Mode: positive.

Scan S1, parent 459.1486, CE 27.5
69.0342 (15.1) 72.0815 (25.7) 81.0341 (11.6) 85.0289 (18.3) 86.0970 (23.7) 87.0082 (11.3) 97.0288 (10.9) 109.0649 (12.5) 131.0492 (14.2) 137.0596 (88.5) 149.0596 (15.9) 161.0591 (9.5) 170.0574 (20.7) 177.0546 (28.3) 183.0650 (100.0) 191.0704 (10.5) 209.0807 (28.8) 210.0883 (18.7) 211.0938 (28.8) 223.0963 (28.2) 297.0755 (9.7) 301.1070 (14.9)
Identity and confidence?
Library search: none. No formula scored well. Fragments with one fitting formula: 109.0649 C7H9O+, 97.0288 C5H5O2+, 87.0082 C3H3O3+, 86.0970 C5H12N+, 85.0289 C4H5O2+.

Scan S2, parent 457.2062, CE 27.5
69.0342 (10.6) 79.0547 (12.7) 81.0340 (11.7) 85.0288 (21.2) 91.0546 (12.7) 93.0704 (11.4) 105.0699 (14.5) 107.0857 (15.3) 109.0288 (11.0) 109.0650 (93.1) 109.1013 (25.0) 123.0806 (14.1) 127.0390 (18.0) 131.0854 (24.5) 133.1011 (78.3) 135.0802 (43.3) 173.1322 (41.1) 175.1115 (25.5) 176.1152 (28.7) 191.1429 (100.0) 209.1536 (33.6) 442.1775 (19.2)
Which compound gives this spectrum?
Ion C22H33O10+, likely [M+H]+ of C22H32O10; structure open. (p = 0.89).
Fragment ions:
209.1536 = C13H21O2+
191.1429 = C13H19O+
175.1115 = C12H15O+
173.1322 = C13H17+
135.0802 = C9H11O+
133.1011 = C10H13+
131.0854 = C10H11+
127.0390 = C6H7O3+
123.0806 = C8H11O+
109.1013 = C8H13+
109.0650 = C7H9O+
109.0288 = C6H5O2+
107.0857 = C8H11+
105.0699 = C8H9+
93.0704 = C7H9+
91.0546 = C7H7+
85.0288 = C4H5O2+
81.0340 = C5H5O+
79.0547 = C6H7+
69.0342 = C4H5O+
Structure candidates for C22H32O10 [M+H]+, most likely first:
0.08 CC1=CC(=O)CC(C)(C)C1C=CC(C)OC1OC(COC(=O)CC(=O)O)C(O)C(O)C1O (in silico)
0.04 CC(=O)C=CC1=C(C)CC(OC2OC(COC(=O)CC(=O)O)C(O)C(O)C2O)CC1(C)C (in silico)
0.88 other

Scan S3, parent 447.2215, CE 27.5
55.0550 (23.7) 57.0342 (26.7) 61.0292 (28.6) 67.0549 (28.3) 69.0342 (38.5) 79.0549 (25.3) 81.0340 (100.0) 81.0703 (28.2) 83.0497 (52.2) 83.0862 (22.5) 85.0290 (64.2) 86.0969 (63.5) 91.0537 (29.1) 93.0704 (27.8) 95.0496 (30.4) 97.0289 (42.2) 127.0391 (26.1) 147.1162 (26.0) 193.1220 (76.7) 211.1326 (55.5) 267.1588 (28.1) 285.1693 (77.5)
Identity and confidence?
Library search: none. No formula scored well. Losses from the precursor: C6H10O5 to 285.1693, C6H12O6 to 267.1588. Fragments with one fitting formula: 127.0391 C6H7O3+, 97.0289 C5H5O2+, 95.0496 C6H7O+, 93.0704 C7H9+, 86.0969 C5H12N+, 85.0290 C4H5O2+, 83.0497 C5H7O+, 81.0703 C6H9+, 81.0340 C5H5O+.

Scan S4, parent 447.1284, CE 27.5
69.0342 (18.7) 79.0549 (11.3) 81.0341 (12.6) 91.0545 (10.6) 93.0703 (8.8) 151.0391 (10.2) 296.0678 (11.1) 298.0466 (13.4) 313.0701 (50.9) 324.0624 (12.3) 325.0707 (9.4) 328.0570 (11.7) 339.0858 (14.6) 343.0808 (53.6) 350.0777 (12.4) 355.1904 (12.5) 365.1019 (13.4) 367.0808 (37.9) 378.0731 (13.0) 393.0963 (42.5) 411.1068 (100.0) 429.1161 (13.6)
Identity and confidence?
[M+H]+ of C22H22O10; a weak lead is COc1cc(-c2cc(=O)c3c(O)c(C4OC(C)C(O)C(O)C4O)c(O)cc3o2)ccc1O or something close to it. (p = 0.52).
Fragment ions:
411.1068 = C22H19O8+ (loss of 2 H2O)
393.0963 = C22H17O7+ (loss of 3 H2O)
378.0731 = C21H14O7+•
367.0808 = C20H15O7+ (loss of C2H8O3)
365.1019 = C21H17O6+ (loss of CH6O4)
343.0808 = C18H15O7+
339.0858 = C19H15O6+
325.0707 = C18H13O6+
324.0624 = C18H12O6+•
313.0701 = C17H13O6+
298.0466 = C16H10O6+•
296.0678 = C17H12O5+•
151.0391 = C8H7O3+
93.0703 = C7H9+
91.0545 = C7H7+
81.0341 = C5H5O+
79.0549 = C6H7+
69.0342 = C4H5O+

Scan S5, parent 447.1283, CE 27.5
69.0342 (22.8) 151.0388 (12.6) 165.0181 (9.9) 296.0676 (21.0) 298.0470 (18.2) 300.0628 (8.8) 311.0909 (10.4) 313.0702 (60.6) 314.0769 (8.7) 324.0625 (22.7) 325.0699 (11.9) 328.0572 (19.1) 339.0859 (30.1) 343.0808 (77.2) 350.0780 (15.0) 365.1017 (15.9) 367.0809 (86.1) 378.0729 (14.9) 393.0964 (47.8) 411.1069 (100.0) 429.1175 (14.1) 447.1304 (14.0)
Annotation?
[M+H]+ of C22H22O10; a weak lead is COc1cc(-c2cc(=O)c3c(O)c(C4OC(C)C(O)C(O)C4O)c(O)cc3o2)ccc1O or something close to it. Class: Flavonoids. (p = 0.52).
Fragment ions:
447.1304 = C22H23O10+ (precursor)
429.1175 = C22H21O9+ (loss of H2O)
411.1069 = C22H19O8+ (loss of 2 H2O)
393.0964 = C22H17O7+ (loss of 3 H2O)
378.0729 = C21H14O7+•
367.0809 = C20H15O7+ (loss of C2H8O3)
365.1017 = C21H17O6+ (loss of CH6O4)
350.0780 = C20H14O6+•
343.0808 = C18H15O7+
339.0859 = C19H15O6+
328.0572 = C17H12O7+•
324.0625 = C18H12O6+•
313.0702 = C17H13O6+
311.0909 = C18H15O5+
298.0470 = C16H10O6+•
296.0676 = C17H12O5+•
165.0181 = C8H5O4+
151.0388 = C8H7O3+
69.0342 = C4H5O+

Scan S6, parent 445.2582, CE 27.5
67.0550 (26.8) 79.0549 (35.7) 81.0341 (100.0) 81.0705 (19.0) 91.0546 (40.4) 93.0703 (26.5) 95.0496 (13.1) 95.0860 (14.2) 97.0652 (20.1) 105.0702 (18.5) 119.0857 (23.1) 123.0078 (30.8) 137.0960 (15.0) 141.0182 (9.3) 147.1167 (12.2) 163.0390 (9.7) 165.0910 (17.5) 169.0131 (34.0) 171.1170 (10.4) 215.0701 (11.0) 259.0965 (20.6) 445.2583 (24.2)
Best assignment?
Best ion formula, uncertain: C26H37O6+. (p = 0.78).
Fragment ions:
445.2583 = C26H37O6+ (precursor)
259.0965 = C15H15O4+
215.0701 = C13H11O3+
171.1170 = C13H15+
169.0131 = C7H5O5+
165.0910 = C10H13O2+
163.0390 = C9H7O3+
147.1167 = C11H15+
141.0182 = C6H5O4+
137.0960 = C9H13O+
119.0857 = C9H11+
105.0702 = C8H9+
97.0652 = C6H9O+
95.0860 = C7H11+
95.0496 = C6H7O+
93.0703 = C7H9+
91.0546 = C7H7+
81.0705 = C6H9+
81.0341 = C5H5O+
79.0549 = C6H7+
67.0550 = C5H7+

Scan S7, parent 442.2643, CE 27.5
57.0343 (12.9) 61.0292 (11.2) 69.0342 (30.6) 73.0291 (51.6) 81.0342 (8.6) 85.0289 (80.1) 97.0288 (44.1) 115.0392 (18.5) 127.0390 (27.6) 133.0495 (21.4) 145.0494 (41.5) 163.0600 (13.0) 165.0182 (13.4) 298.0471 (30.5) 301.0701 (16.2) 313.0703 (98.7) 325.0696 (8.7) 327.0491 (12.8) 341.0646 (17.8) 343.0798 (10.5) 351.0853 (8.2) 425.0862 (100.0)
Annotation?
Composition C19H40NO10+; not identified further. (p = 1.00).
Fragment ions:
165.0182 = C8H5O4+
163.0600 = C6H11O5+
145.0494 = C6H9O4+
133.0495 = C5H9O4+
127.0390 = C6H7O3+
115.0392 = C5H7O3+
97.0288 = C5H5O2+
85.0289 = C4H5O2+
81.0342 = C5H5O+
73.0291 = C3H5O2+
69.0342 = C4H5O+
61.0292 = C2H5O2+
57.0343 = C3H5O+

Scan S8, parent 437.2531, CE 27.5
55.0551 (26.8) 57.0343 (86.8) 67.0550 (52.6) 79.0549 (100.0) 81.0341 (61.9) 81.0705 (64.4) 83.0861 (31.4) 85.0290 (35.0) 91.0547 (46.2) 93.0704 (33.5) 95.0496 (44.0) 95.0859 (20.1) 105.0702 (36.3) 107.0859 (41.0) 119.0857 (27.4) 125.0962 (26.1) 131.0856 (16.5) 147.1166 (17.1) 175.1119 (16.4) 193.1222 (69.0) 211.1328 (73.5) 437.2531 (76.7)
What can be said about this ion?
Best ion formula, uncertain: C24H37O7+. (p = 0.66).
Fragment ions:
437.2531 = C24H37O7+ (precursor)
211.1328 = C12H19O3+
193.1222 = C12H17O2+
175.1119 = C12H15O+
147.1166 = C11H15+
131.0856 = C10H11+
125.0962 = C8H13O+
119.0857 = C9H11+
107.0859 = C8H11+
105.0702 = C8H9+
95.0859 = C7H11+
95.0496 = C6H7O+
93.0704 = C7H9+
91.0547 = C7H7+
85.0290 = C4H5O2+
83.0861 = C6H11+
81.0705 = C6H9+
81.0341 = C5H5O+
79.0549 = C6H7+
67.0550 = C5H7+
57.0343 = C3H5O+
55.0551 = C4H7+

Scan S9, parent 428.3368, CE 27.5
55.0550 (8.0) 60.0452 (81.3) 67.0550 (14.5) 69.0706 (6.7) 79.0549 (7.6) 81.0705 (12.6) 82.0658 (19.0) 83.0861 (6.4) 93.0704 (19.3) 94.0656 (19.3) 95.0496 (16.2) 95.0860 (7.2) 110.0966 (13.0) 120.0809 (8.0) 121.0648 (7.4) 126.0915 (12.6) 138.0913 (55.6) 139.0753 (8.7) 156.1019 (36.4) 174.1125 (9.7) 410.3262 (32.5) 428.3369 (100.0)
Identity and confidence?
Best ion formula, uncertain: C24H46NO5+. (p = 0.59).
Fragment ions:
428.3369 = C24H46NO5+ (precursor)
410.3262 = C24H44NO4+ (loss of H2O)
174.1125 = C8H16NO3+
156.1019 = C8H14NO2+
139.0753 = C8H11O2+
138.0913 = C8H12NO+
126.0915 = C7H12NO+
121.0648 = C8H9O+
120.0809 = C8H10N+
110.0966 = C7H12N+
95.0860 = C7H11+
95.0496 = C6H7O+
94.0656 = C6H8N+
93.0704 = C7H9+
83.0861 = C6H11+
82.0658 = C5H8N+
81.0705 = C6H9+
79.0549 = C6H7+
69.0706 = C5H9+
67.0550 = C5H7+
60.0452 = C2H6NO+
55.0550 = C4H7+

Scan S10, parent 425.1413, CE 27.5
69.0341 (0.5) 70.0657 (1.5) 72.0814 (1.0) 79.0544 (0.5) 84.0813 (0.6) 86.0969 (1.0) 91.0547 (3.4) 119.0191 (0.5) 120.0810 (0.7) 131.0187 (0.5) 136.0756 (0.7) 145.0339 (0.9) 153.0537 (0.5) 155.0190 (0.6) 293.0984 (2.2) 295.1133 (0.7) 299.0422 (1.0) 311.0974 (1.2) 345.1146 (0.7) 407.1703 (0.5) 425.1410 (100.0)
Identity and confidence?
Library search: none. No formula scored well. Fragments with one fitting formula: 136.0756 C8H10NO+, 120.0810 C8H10N+, 91.0547 C7H7+, 86.0969 C5H12N+, 84.0813 C5H10N+, 79.0544 C6H7+, 70.0657 C4H8N+, 69.0341 C4H5O+.

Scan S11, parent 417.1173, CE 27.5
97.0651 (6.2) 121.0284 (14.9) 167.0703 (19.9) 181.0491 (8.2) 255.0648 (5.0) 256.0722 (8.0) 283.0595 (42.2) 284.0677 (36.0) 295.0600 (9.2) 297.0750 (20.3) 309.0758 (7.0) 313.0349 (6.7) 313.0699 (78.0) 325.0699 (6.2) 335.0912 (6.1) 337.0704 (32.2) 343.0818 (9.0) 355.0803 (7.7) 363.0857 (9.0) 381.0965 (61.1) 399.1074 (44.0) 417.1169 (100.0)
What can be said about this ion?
Composition C21H21O9+; not identified further. (p = 1.00).
Fragment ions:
417.1169 = C21H21O9+ (precursor)
399.1074 = C21H19O8+ (loss of H2O)
381.0965 = C21H17O7+ (loss of 2 H2O)
363.0857 = C21H15O6+ (loss of 3 H2O)
343.0818 = C18H15O7+ (loss of C3H6O2)
337.0704 = C19H13O6+ (loss of C2H8O3)
335.0912 = C20H15O5+ (loss of CH6O4)
313.0349 = C16H9O7+
309.0758 = C18H13O5+
295.0600 = C17H11O5+
284.0677 = C16H12O5+•
283.0595 = C16H11O5+
255.0648 = C15H11O4+
181.0491 = C9H9O4+
167.0703 = C9H11O3+
121.0284 = C7H5O2+
97.0651 = C6H9O+

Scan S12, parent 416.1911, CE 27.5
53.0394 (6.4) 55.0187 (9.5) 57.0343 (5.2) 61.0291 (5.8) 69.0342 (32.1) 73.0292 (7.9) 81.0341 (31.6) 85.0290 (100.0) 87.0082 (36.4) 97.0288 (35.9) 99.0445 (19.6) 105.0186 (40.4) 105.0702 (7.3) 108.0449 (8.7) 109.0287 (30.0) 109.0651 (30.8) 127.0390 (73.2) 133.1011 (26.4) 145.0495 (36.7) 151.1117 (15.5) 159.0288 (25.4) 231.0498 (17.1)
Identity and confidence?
[M+NH4]+ of C19H26O9; a weak lead is Cc1ccc(C(C)C)cc1OC1OC(COC(=O)CC(=O)O)C(O)C(O)C1O or something close to it. (p = 0.51).
Fragment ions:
231.0498 = C9H11O7+
159.0288 = C6H7O5+
151.1117 = C10H15O+
145.0495 = C6H9O4+
133.1011 = C10H13+
127.0390 = C6H7O3+
109.0651 = C7H9O+
109.0287 = C6H5O2+
105.0702 = C8H9+
105.0186 = C3H5O4+
99.0445 = C5H7O2+
97.0288 = C5H5O2+
87.0082 = C3H3O3+
85.0290 = C4H5O2+
81.0341 = C5H5O+
73.0292 = C3H5O2+
69.0342 = C4H5O+
61.0291 = C2H5O2+
57.0343 = C3H5O+
55.0187 = C3H3O+
53.0394 = C4H5+
Structure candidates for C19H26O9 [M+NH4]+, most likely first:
0.26 Cc1ccc(C(C)C)cc1OC1OC(COC(=O)CC(=O)O)C(O)C(O)C1O
0.03 Cc1ccc(C(C)C)c(OC2OC(COC(=O)CC(=O)O)C(O)C(O)C2O)c1 (in silico)
0.71 other

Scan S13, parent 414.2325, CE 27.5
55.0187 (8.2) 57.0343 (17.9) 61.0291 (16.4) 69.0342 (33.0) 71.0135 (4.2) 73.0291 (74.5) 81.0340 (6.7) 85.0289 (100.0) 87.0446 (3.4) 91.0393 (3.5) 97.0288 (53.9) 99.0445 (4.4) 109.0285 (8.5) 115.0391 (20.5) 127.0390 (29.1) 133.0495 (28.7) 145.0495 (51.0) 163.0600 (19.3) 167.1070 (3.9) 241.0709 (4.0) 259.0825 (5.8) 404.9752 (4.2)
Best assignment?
[M+NH4]+ of C17H32O10; a weak lead is hexyl 6-O-pentopyranosylhexopyranoside, CCCCCCOC1OC(COC2OCC(O)C(O)C2O)C(O)C(O)C1O or something close to it. (p = 0.62).
Fragment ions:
163.0600 = C6H11O5+
145.0495 = C6H9O4+
133.0495 = C5H9O4+
127.0390 = C6H7O3+
115.0391 = C5H7O3+
109.0285 = C6H5O2+
99.0445 = C5H7O2+
97.0288 = C5H5O2+
85.0289 = C4H5O2+
81.0340 = C5H5O+
73.0291 = C3H5O2+
71.0135 = C3H3O2+
69.0342 = C4H5O+
61.0291 = C2H5O2+
57.0343 = C3H5O+
55.0187 = C3H3O+
Structure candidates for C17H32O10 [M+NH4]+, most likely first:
0.62 hexyl 6-O-pentopyranosylhexopyranoside, CCCCCCOC1OC(COC2OCC(O)C(O)C2O)C(O)C(O)C1O
0.03 1-Hexanol arabinosylglucoside, CCCCCCOC1OC(COC2OC(CO)C(O)C2O)C(O)C(O)C1O
0.35 other

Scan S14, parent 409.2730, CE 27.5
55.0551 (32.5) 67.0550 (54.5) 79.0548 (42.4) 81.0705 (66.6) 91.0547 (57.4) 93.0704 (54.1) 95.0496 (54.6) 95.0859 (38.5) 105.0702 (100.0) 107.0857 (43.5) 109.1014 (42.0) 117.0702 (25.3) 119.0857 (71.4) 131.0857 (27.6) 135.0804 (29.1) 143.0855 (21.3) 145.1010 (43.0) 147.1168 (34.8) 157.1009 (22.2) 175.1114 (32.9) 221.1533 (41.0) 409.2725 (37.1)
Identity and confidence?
Ion C27H37O3+, likely [M+H]+ of C27H36O3; structure open. (p = 0.79).
Fragment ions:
409.2725 = C27H37O3+ (precursor)
221.1533 = C14H21O2+
175.1114 = C12H15O+
157.1009 = C12H13+
147.1168 = C11H15+
145.1010 = C11H13+
143.0855 = C11H11+
135.0804 = C9H11O+
131.0857 = C10H11+
119.0857 = C9H11+
117.0702 = C9H9+
109.1014 = C8H13+
107.0857 = C8H11+
105.0702 = C8H9+
95.0859 = C7H11+
95.0496 = C6H7O+
93.0704 = C7H9+
91.0547 = C7H7+
81.0705 = C6H9+
79.0548 = C6H7+
67.0550 = C5H7+
55.0551 = C4H7+
Structure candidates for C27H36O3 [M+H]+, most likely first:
0.23 Apo-10'-violaxanthal, CC(C=CC=O)=CC=CC=C(C)C=CC=C(C)C=CC12OC1(C)CC(O)CC2(C)C
0.05 CC(C=CC=O)=CC=CC=C(C)C=CC=C(C)C1C=C2C(C)(C)CC(O)CC2(C)O1 (in silico)
0.03 CC(=O)CCCC(C)(C)C(=O)C=CC(C)=CC=CC(C)=CC=CC=C(C)C=CC=O
0.69 other

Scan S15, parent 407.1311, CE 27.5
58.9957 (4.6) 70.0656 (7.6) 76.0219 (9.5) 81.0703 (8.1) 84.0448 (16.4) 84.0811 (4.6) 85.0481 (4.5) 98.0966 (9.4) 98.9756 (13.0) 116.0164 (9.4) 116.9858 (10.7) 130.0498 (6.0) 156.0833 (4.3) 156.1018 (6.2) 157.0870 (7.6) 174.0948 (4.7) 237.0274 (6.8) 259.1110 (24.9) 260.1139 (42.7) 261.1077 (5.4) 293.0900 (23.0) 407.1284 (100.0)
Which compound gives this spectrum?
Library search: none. No formula scored well. Fragments with one fitting formula: 156.1018 C8H14NO2+, 130.0498 C5H8NO3+, 98.0966 C6H12N+, 84.0811 C5H10N+, 84.0448 C4H6NO+, 81.0703 C6H9+, 70.0656 C4H8N+.

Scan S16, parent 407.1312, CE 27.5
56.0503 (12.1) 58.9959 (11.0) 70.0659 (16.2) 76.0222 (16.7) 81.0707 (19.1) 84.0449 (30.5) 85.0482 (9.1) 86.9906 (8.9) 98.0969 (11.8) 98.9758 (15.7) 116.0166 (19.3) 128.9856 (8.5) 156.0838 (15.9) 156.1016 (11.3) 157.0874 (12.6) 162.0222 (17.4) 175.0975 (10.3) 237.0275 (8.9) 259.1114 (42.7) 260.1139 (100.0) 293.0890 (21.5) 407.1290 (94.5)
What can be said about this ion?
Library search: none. No formula scored well. Fragments with one fitting formula: 156.1016 C8H14NO2+, 98.0969 C6H12N+, 84.0449 C4H6NO+.

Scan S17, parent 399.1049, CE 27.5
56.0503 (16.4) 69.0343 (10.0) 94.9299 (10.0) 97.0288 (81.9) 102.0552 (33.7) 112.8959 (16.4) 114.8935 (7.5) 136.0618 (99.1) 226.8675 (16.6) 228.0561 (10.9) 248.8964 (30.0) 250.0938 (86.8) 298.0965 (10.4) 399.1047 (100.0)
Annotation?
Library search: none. Tentative formulas, best first: C17H15N6O6+ (score 0.10, explains 56%). Fragments with one fitting formula: 136.0618 C5H6N5+, 102.0552 C4H8NO2+, 97.0288 C5H5O2+.

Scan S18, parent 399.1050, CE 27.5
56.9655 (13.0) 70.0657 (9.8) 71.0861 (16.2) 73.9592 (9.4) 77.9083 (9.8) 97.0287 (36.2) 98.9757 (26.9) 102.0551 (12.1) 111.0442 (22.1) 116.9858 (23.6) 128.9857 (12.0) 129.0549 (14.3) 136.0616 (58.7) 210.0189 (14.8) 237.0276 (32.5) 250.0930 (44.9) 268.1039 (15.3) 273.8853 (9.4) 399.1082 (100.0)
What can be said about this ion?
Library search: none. No formula scored well. Fragments with one fitting formula: 136.0616 C5H6N5+, 129.0549 C6H9O3+, 111.0442 C6H7O2+, 102.0551 C4H8NO2+, 97.0287 C5H5O2+, 71.0861 C5H11+, 70.0657 C4H8N+.

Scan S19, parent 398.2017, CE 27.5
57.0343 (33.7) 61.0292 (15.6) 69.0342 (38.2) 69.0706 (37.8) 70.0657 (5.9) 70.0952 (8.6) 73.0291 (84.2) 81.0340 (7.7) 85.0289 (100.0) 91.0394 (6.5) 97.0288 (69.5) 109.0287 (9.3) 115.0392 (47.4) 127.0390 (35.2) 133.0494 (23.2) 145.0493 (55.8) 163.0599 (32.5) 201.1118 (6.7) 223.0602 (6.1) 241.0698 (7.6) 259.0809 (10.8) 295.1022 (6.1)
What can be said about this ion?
[M+NH4]+ of C16H28O10; a weak lead is C=C(C)CCOC1OC(COC2OCC(O)C(O)C2O)C(O)C(O)C1O or something close to it. (p = 0.52).
Fragment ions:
295.1022 = C11H19O9+
201.1118 = C10H17O4+
163.0599 = C6H11O5+
145.0493 = C6H9O4+
133.0494 = C5H9O4+
127.0390 = C6H7O3+
115.0392 = C5H7O3+
109.0287 = C6H5O2+
97.0288 = C5H5O2+
91.0394 = C3H7O3+
85.0289 = C4H5O2+
81.0340 = C5H5O+
73.0291 = C3H5O2+
69.0706 = C5H9+
69.0342 = C4H5O+
61.0292 = C2H5O2+
57.0343 = C3H5O+

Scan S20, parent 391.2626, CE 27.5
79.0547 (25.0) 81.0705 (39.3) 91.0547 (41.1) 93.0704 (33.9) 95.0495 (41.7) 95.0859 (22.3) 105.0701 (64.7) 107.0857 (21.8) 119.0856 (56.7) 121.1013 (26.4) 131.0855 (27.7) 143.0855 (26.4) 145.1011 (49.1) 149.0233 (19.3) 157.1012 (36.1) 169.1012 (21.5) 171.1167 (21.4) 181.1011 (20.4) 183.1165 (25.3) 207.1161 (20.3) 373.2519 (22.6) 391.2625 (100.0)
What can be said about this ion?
Best ion formula, uncertain: C27H35O2+. (p = 0.81).
Fragment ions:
391.2625 = C27H35O2+ (precursor)
373.2519 = C27H33O+ (loss of H2O)
207.1161 = C16H15+
183.1165 = C14H15+
181.1011 = C14H13+
171.1167 = C13H15+
169.1012 = C13H13+
157.1012 = C12H13+
145.1011 = C11H13+
143.0855 = C11H11+
131.0855 = C10H11+
121.1013 = C9H13+
119.0856 = C9H11+
107.0857 = C8H11+
105.0701 = C8H9+
95.0859 = C7H11+
95.0495 = C6H7O+
93.0704 = C7H9+
91.0547 = C7H7+
81.0705 = C6H9+
79.0547 = C6H7+

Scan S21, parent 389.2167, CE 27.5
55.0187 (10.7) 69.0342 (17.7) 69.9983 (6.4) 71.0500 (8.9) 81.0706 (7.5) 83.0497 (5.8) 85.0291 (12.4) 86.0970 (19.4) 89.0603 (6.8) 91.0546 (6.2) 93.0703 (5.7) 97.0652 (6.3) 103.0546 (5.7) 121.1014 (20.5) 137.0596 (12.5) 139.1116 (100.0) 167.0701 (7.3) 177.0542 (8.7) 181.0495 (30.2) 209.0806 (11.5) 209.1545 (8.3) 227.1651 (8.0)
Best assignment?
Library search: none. No formula scored well. Fragments with one fitting formula: 139.1116 C9H15O+, 121.1014 C9H13+, 103.0546 C8H7+, 97.0652 C6H9O+, 93.0703 C7H9+, 91.0546 C7H7+, 89.0603 C4H9O2+, 86.0970 C5H12N+, 83.0497 C5H7O+.

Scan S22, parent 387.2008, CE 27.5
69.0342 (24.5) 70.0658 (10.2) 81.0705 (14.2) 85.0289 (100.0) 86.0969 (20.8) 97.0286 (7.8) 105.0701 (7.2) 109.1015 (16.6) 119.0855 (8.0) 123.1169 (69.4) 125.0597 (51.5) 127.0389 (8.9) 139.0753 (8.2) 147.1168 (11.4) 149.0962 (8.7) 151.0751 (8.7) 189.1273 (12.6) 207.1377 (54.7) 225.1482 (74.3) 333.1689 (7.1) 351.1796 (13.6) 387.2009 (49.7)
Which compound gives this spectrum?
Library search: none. No formula scored well. Losses from the precursor: 2 H2O to 351.1796, C6H10O5 to 225.1482, C6H12O6 to 207.1377. Fragments with one fitting formula: 149.0962 C10H13O+, 147.1168 C11H15+, 127.0389 C6H7O3+, 125.0597 C7H9O2+, 123.1169 C9H15+, 119.0855 C9H11+, 109.1015 C8H13+, 105.0701 C8H9+, 97.0286 C5H5O2+, 86.0969 C5H12N+, 85.0289 C4H5O2+, 81.0705 C6H9+.

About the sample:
Organism listed for the study: Oenanthe javanica
Mass spectrometer: Q Exactive
Study: Reference metabolome of Oenanthe javanica, several tissues, redundant spectra removed
